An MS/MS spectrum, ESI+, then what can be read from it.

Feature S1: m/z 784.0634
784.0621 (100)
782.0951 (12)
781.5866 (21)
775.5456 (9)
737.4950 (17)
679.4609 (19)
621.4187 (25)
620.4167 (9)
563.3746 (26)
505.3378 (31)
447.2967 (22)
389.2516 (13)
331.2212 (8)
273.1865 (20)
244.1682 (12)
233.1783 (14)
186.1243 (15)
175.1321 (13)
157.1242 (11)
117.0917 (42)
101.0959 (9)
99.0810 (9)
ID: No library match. No confident formula. Low-mass fragments fit 117.0917 C6H13O2+, 99.0810 C6H11O+. Retention time: 514 s.

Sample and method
Organism or sample type: Homo sapiens
Instrument: maXis
Study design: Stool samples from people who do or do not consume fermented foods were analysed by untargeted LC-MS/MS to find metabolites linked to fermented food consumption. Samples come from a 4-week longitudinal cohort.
Material: feces
Dataset: Danone fermentation study
